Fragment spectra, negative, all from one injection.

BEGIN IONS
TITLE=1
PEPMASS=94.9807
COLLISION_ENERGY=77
59.0220 3
59.9675 5
76.9702 100 CHO2S- (H2O lost)
94.9807 48 CH3O3S- precursor
END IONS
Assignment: Ion formula CH3O3S-; adduct and structure open. This scan alone may not settle the call. Retention time: 1170 s.
Ranked candidates for CH4O3S [M-H]-: Methanesulfonic acid, CS(=O)(=O)O: 10%; C=S(=O)(O)O: 3%; other: 87%

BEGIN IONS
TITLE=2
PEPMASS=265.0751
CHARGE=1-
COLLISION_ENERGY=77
53.0060 5
59.0139 100 C2H3O2-
61.9319 5
79.9577 17
85.0295 6 C4H5O2- (C6H12O4S lost)
96.9603 59 HO4S- (C10H16O2 lost)
END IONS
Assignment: Ion formula C10H17O6S-; adduct and structure open. This scan alone may not settle the call. Retention time: 1171 s.

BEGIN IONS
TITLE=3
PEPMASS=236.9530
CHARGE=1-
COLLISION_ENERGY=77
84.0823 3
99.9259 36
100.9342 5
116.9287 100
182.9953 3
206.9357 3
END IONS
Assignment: Reads as inorganic or metal-containing ion. This scan alone may not settle the call. Retention time: 1171 s.

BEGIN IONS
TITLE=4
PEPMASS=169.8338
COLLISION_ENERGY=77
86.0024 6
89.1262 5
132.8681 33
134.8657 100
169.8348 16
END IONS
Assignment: Reads as inorganic or metal-containing ion. This scan alone may not settle the call. Retention time: 1171 s.

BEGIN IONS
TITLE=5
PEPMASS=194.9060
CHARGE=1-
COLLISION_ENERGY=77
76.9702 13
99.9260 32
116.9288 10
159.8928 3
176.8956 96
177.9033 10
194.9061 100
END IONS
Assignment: Reads as inorganic or metal-containing ion. Retention time: 1171 s.

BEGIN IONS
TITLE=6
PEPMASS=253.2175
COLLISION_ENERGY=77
52.9195 10
173.0873 10
209.1552 27 C13H21O2- (C3H8 lost)
253.2177 100 C16H29O2- precursor
END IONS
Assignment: C16H29O2-; most likely C16H30O2 as [M-H]-. No structure assigned. Retention time: 1172 s.

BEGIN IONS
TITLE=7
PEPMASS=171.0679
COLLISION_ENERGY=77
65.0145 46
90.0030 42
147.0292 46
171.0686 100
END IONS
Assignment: Ion formula C9H7N4-; adduct and structure open. This scan alone may not settle the call. Retention time: 1172 s.

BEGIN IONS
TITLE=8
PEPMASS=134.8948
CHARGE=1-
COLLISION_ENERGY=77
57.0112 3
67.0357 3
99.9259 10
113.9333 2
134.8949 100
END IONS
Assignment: Reads as inorganic or metal-containing ion. This scan alone may not settle the call. Retention time: 1173 s.

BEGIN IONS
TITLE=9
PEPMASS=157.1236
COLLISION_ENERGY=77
51.0551 14
59.0141 66 C2H3O2- (C7H14 lost)
65.0149 20
157.1239 100 C9H17O2- precursor
END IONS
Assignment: C9H17O2-; most likely C9H18O2 as [M-H]-. No structure assigned. The spectrum may be mixed. Retention time: 1173 s.
Ranked candidates for C9H18O2 [M-H]-: Heptyl acetate, CCCCCCCOC(C)=O: 28%; other: 72%

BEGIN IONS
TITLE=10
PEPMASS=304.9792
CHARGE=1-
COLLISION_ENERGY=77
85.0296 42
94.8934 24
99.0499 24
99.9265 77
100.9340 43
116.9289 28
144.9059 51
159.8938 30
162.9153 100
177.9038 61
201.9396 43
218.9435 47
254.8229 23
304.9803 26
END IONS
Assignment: Reads as inorganic or metal-containing ion. Retention time: 1173 s.

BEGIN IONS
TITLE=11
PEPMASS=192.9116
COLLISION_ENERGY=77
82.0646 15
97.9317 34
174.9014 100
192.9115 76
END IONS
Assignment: Reads as inorganic or metal-containing ion. Retention time: 1174 s.

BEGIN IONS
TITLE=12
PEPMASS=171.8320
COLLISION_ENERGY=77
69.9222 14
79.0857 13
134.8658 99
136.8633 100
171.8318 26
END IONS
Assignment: Reads as inorganic or metal-containing ion. Retention time: 1174 s.

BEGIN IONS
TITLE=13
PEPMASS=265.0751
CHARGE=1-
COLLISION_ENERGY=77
59.0139 100 C2H3O2-
79.9574 12
84.9696 6
85.0296 7 C4H5O2- (C6H12O4S lost)
96.9603 51 HO4S- (C10H16O2 lost)
END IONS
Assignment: Ion formula C10H17O6S-; adduct and structure open. This scan alone may not settle the call. Retention time: 1174 s.

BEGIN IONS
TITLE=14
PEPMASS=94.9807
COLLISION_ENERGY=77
48.0150 2
59.9673 3
68.0144 3
76.9702 100 CHO2S- (H2O lost)
94.9808 45 CH3O3S- precursor
END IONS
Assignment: Ion formula CH3O3S-; adduct and structure open. This scan alone may not settle the call. Retention time: 1174 s.

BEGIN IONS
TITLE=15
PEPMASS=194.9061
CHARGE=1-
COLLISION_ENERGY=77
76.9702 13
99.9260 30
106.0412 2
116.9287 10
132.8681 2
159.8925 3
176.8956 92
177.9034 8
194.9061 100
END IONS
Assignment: Reads as inorganic or metal-containing ion. Retention time: 1175 s.

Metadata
Source: Escherichia coli
MS platform: Thermo Orbitrap Exploris 240
Sample metadata: dose: 4x MIC; material: bacterial cell pellet; strain: clinical isolate; time: 0 h
Dataset: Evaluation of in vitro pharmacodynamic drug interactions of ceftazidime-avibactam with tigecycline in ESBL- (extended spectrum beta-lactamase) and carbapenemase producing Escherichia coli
